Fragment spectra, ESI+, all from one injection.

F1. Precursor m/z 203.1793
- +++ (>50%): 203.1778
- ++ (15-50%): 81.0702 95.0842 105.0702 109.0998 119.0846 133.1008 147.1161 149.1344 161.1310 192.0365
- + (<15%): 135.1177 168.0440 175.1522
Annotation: Ion formula C15H23+; adduct and structure open. Retention time: 8.9 min.

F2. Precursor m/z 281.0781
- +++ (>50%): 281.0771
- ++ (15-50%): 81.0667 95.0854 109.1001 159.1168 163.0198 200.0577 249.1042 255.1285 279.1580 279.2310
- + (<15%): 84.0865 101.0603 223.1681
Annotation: Tentative composition C15H14NaO4+. Retention time: 8.9 min.

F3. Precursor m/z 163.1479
- +++ (>50%): 107.0850 [C8H11+ (loss of C4H8)] 163.1490 [C12H19+ precursor]
- ++ (15-50%): 81.0695 [C6H9+ (loss of C6H10)]
- + (<15%): 79.0520 82.0727 93.0577 95.0826 97.1028 108.0891 115.0542 121.1015 [C9H13+ (loss of C3H6)] 125.9890 129.0693 141.8720
Annotation: Ion formula C12H19+; adduct and structure open. A better scan would help confirm this. Estimated probability 0.98. Retention time: 8.9 min.

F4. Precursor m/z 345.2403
- +++ (>50%): 81.0305 [C3H6NaO+] 125.0581 [C5H10NaO2+] 243.1720 [C15H24NaO+ (loss of C5H10O2)] 343.2251 345.2385 [C20H34NaO3+ precursor]
- ++ (15-50%): 244.1786
- + (<15%): 143.0667 161.1301 163.1477 [C12H19+ (loss of C8H15NaO3)] 183.1030 203.1754 243.1031 261.1852 [C17H25O2+ (loss of C3H9NaO)] 303.0573
Annotation: Ion formula C20H34NaO3+; adduct and structure open. Estimated probability 0.94. Retention time: 8.9 min.
Candidates for C20H34O3 [M+Na]+, with the chance of each: CC(C)CC(=O)OC1CC(C)(C)C2CCC3(C)CC12CCC3O: 6%; CC(C)CC(=O)OC1CC2(C)OC(C)(C)C1CC1C(C)CCC12: 6%; CC1=CCC2(C)CCC(O)(C(C)C)C2C(OC(=O)CC(C)C)C1: 4%; something else: 84%

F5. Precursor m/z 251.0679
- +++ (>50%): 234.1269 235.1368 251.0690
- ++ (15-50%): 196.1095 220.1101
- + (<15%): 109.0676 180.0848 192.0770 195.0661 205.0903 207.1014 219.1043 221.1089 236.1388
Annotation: Tentative composition C14H12NaO3+. A better scan would help confirm this. Retention time: 8.9 min.

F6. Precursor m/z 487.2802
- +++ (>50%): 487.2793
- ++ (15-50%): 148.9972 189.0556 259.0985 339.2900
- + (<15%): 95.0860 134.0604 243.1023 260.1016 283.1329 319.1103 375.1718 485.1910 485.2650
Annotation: Tentative composition C23H45NaO7P+. A better scan would help confirm this. Retention time: 8.9 min.

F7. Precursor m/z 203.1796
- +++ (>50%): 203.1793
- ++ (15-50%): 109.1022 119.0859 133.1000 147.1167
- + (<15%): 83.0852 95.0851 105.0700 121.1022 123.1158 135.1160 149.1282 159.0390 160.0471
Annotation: Ion formula C15H23+; adduct and structure open. Retention time: 8.9 min.

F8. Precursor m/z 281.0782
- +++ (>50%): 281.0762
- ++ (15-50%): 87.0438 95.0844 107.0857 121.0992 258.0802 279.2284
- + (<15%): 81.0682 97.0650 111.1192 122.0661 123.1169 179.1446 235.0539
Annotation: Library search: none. No confident formula. Low-mass fragments fit 123.1169 C9H15+, 107.0857 C8H11+, 97.0650 C6H9O+, 87.0438 C4H7O2+. Retention time: 8.9 min.

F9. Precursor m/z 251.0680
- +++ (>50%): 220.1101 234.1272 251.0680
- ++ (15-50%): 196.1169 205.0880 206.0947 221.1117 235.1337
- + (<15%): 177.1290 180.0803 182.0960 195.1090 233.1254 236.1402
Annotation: Tentative composition C14H12NaO3+. A better scan would help confirm this. Retention time: 8.9 min.

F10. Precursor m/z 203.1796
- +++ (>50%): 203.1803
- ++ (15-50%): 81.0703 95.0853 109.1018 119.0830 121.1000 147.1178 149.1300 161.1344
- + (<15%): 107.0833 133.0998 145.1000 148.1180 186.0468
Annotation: Ion formula C15H23+; adduct and structure open. Retention time: 8.9 min.

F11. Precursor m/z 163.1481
- +++ (>50%): 107.0855 [C8H11+ (loss of C4H8)] 163.1480 [C12H19+ precursor]
- + (<15%): 79.0537 [C6H7+ (loss of C6H12)] 81.0682 82.9371 83.0144 92.0622 95.0772 108.0156 120.0954 121.0997 122.1052 161.0350
Annotation: Ion formula C12H19+; adduct and structure open. A better scan would help confirm this. Estimated probability 0.98. Retention time: 8.9 min.

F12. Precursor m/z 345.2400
- +++ (>50%): 125.0569 [C5H10NaO2+] 243.1741 [C17H23O+ (loss of C3H11NaO2)] 345.2411 [C20H34NaO3+ precursor]
- ++ (15-50%): 81.0312 [C3H6NaO+] 163.1460 343.2255
- + (<15%): 81.0698 [C6H9+] 95.0854 [C7H11+] 107.0834 111.0811 [C7H11O+] 119.0879 121.1012 [C9H13+] 147.1171 [C11H15+ (loss of C9H19NaO3)] 244.1772
Annotation: C20H34NaO3+; most likely C20H34O3 as [M+Na]+. No structure assigned. Estimated probability 0.80. Retention time: 9.0 min.
Candidates for C20H34O3 [M+Na]+, with the chance of each: CC(C)CC(=O)OC1CC2(C)OC(C)(C)C1CC1C(C)CCC12: 11%; CC1=CCC2(C)CCC(O)(C(C)C)C2C(OC(=O)CC(C)C)C1: 5%; CCC(C)C(=O)OC(C)(C)C12CC3CC(C1)C(C(C)(C)O)(C3)C2: 4%; something else: 80%

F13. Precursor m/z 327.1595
- +++ (>50%): 327.1598 [C20H23O4+ precursor]
- ++ (15-50%): 239.0720 271.0964 [C16H15O4+ (loss of C4H8)] 285.1123 [C17H17O4+ (loss of C3H6)] 297.1153
- + (<15%): 203.0334 [C11H7O4+ (loss of C9H16)] 211.0772 213.0553 [C13H9O3+ (loss of C7H14O)] 227.0707 [C14H11O3+ (loss of C6H12O)] 240.0731 241.0503 [C14H9O4+ (loss of C6H14)] 253.0840 255.0635 [C15H11O4+ (loss of C5H12)] 259.0965 [C15H15O4+ (loss of C5H8)]
Annotation: C20H23O4+; most likely C20H22O4 as [M+H]+. No structure assigned. Estimated probability 0.97. Retention time: 9.0 min.
Candidates for C20H22O4 [M+H]+, with the chance of each: Dentatin, C=CC(C)(C)c1c2c(c(OC)c3ccc(=O)oc13)C=CC(C)(C)O2: 29%; C=CC(C)(C)c1c(OC)c2c(c3ccc(=O)oc13)OC(C)(C)C=C2: 17%; something else: 54%

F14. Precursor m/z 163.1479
- +++ (>50%): 163.1480 [C12H19+ precursor]
- ++ (15-50%): 81.0694 [C6H9+ (loss of C6H10)] 107.0852 [C8H11+ (loss of C4H8)]
- + (<15%): 79.0536 [C6H7+ (loss of C6H12)] 80.0576 91.0544 [C7H7+ (loss of C5H12)] 95.0835 106.0765 109.0889 117.0559 123.0796 135.1132 152.0232 161.0348
Annotation: Ion formula C12H19+; adduct and structure open. A better scan would help confirm this. Estimated probability 0.98. Retention time: 9.0 min.

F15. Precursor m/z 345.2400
- +++ (>50%): 243.1729 345.2408 [C20H34NaO3+ precursor]
- ++ (15-50%): 81.0311 [C3H6NaO+] 125.0578 [C5H10NaO2+] 203.1807
- + (<15%): 81.0689 [C6H9+] 105.0683 107.0861 [C8H11+] 147.1166 [C11H15+ (loss of C9H19NaO3)] 161.1307 163.1485 [C12H19+ (loss of C8H15NaO3)] 221.1909 [C15H25O+ (loss of C5H9NaO2)] 244.1779 343.2261
Annotation: C20H34NaO3+; most likely C20H34O3 as [M+Na]+. No structure assigned. Estimated probability 0.82. Retention time: 9.0 min.
Candidates for C20H34O3 [M+Na]+, with the chance of each: CC(C)CC(=O)OC1CC2(C)OC(C)(C)C1CC1C(C)CCC12: 11%; CC1=CCC2(C)CCC(O)(C(C)C)C2C(OC(=O)CC(C)C)C1: 5%; CCC(C)C(=O)OC(C)(C)C12CC3CC(C1)C(C(C)(C)O)(C3)C2: 4%; something else: 80%

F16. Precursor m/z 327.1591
- +++ (>50%): 327.1592 [C20H23O4+ precursor]
- ++ (15-50%): 239.0691 [C15H11O3+ (loss of C5H12O)] 271.0952 [C16H15O4+ (loss of C4H8)] 285.1136 297.1110 [C18H17O4+ (loss of C2H6)]
- + (<15%): 163.0368 183.0786 197.0572 211.0732 241.0490 [C14H9O4+ (loss of C6H14)] 255.0636 [C15H11O4+ (loss of C5H12)] 259.1004 272.1012 286.1168
Annotation: C20H23O4+; most likely C20H22O4 as [M+H]+. No structure assigned. A better scan would help confirm this. Estimated probability 0.77. Retention time: 9.0 min.
Candidates for C20H22O4 [M+H]+, with the chance of each: Dentatin, C=CC(C)(C)c1c2c(c(OC)c3ccc(=O)oc13)C=CC(C)(C)O2: 22%; Dehydrodieugenol, C=CCc1cc(OC)c(O)c(-c2cc(CC=C)cc(OC)c2O)c1: 11%; C=CCc1cc(OC)c(O)c(-c2cc(CC=C)c(O)c(OC)c2)c1: 7%; C=CCc1cc(O)c(-c2cc(OC)c(CC=C)cc2O)cc1OC: 5%; something else: 55%

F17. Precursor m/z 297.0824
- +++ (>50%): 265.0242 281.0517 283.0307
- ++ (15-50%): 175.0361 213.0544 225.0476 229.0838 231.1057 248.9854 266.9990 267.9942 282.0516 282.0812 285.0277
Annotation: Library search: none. No confident formula. Retention time: 9.0 min.

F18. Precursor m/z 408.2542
- +++ (>50%): 187.0754 [C12H11O2+] 408.2534 [C26H34NO3+ precursor]
- ++ (15-50%): 121.0284 [C7H5O2+] 246.1124 [C14H16NO3+ (loss of C12H18)]
- + (<15%): 86.0226 [C3H4NO2+] 122.0318 147.0683 152.0709 [C8H10NO2+] 164.0699 [C9H10NO2+] 173.0966 [C12H13O+] 188.0805 229.0866 [C14H13O3+ (loss of C12H21N)] 247.1196
Annotation: Tentative composition C26H34NO3+. A better scan would help confirm this. Estimated probability 0.76. Retention time: 9.0 min.

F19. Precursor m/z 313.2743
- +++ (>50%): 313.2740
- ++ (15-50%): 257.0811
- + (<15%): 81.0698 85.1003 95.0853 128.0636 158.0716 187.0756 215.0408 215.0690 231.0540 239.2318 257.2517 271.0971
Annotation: Tentative composition C19H37O3+. A better scan would help confirm this. Retention time: 9.1 min.

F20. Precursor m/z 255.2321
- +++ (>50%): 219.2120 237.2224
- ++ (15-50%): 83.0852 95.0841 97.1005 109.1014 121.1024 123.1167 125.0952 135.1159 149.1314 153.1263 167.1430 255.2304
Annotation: Ion formula C16H31O2+; adduct and structure open. A better scan would help confirm this. Retention time: 9.1 min.

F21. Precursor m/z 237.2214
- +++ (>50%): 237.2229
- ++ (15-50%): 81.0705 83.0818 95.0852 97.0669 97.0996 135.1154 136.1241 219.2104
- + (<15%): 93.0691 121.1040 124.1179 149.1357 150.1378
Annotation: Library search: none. No confident formula. Neutral losses: H2O to 219.2104. Low-mass fragments fit 95.0852 C7H11+, 93.0691 C7H9+, 81.0705 C6H9+. Retention time: 9.1 min.

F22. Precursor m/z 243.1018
- +++ (>50%): 189.0548 [C11H9O3+ (loss of C4H6)] 243.1018 [C15H15O3+ precursor]
- ++ (15-50%): 131.0497 [C9H7O+ (loss of C6H8O2)] 175.0393 [C10H7O3+ (loss of C5H8)] 201.0556
- + (<15%): 115.0523 159.0423 173.0573 185.0609 187.0389 [C11H7O3+ (loss of C4H8)] 190.0572 197.0607 213.0554 [C13H9O3+ (loss of C2H6)] 215.0703 [C13H11O3+ (loss of C2H4)]
Annotation: Ion formula C15H15O3+; adduct and structure open. A better scan would help confirm this. Estimated probability 0.97. Retention time: 9.1 min.
Candidates, with the chance of each: Meranzin, COc1ccc2ccc(=O)oc2c1CC(O)C(C)(C)O as [M+H-2H2O]+: 13%; Auraptenol, C=C(C)C(O)Cc1c(OC)ccc2ccc(=O)oc12 as [M+H-H2O]+: 9%; Micromarin F, COc1ccc2ccc(=O)oc2c1CC=C(C)CO as [M+H-H2O]+: 9%; 7-methoxy-8-[(1Z,3E)-penta-1,3-dienyl]chromen-2-one, CC=CC=Cc1c(OC)ccc2ccc(=O)oc12 as [M+H]+: 4%; something else: 65%

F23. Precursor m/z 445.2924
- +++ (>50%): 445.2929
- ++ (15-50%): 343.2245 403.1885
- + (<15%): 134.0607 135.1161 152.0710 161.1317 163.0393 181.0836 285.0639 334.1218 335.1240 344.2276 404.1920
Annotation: C25H42NaO5+; most likely C25H42O5 as [M+Na]+. No structure assigned. Retention time: 9.1 min.

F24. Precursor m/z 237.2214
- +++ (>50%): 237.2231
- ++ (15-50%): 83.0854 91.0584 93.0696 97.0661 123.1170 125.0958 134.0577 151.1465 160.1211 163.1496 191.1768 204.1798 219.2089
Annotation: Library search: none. No confident formula. Low-mass fragments fit 123.1170 C9H15+, 93.0696 C7H9+, 83.0854 C6H11+. Retention time: 9.1 min.

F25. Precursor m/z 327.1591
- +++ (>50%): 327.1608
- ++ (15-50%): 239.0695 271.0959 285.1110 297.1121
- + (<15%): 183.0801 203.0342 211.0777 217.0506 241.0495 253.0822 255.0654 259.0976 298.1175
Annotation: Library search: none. Ranked ion formulas (unconfirmed): C20H23O4+ (score 0.71, explains 63%). If C20H23O4+: fragments: 297.1121 C18H17O4+, 285.1110 C17H17O4+, 271.0959 C16H15O4+, 255.0654 C15H11O4+, 241.0495 C14H9O4+, 239.0695 C15H11O3+, 203.0342 C11H7O4+, 183.0801 C13H11O+. Neutral losses: C3H6 to 285.1110, C4H8 to 271.0959, C5H8 to 259.0976. Retention time: 9.1 min.

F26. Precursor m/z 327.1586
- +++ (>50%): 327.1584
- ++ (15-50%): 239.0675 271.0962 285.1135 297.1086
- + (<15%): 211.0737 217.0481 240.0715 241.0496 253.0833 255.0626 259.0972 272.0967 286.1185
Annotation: Ion formula C20H23O4+; adduct and structure open. A better scan would help confirm this. Retention time: 9.2 min.

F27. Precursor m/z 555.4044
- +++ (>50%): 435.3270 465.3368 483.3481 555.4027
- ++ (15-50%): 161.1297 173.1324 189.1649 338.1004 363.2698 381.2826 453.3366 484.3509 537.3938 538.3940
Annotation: Ion formula C35H55O5+; adduct and structure open. Retention time: 9.3 min.

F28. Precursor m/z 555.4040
- +++ (>50%): 338.1027 483.3485 [C31H47O4+ (loss of C4H8O)] 537.3958 [C35H53O4+ (loss of H2O)] 555.4016 [C35H55O5+ precursor]
- ++ (15-50%): 121.0999 147.1155 157.1024 173.1337 187.1467 310.1072 319.2438 363.2671 [C26H35O+ (loss of C9H20O4)] 435.3230 [C30H43O2+ (loss of C5H12O3)] 465.3372 [C31H45O3+ (loss of C4H10O2)]
Annotation: Tentative composition C35H55O5+. A better scan would help confirm this. Estimated probability 0.81. Retention time: 9.3 min.

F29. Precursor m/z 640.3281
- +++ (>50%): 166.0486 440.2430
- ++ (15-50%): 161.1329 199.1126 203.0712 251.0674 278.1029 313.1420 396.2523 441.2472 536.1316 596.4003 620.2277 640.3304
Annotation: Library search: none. No confident formula. Low-mass fragments fit 161.1329 C12H17+. Retention time: 9.3 min.

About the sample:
Organism: Citrus sinensis
Mass spectrometer: maXis 4G
Preparation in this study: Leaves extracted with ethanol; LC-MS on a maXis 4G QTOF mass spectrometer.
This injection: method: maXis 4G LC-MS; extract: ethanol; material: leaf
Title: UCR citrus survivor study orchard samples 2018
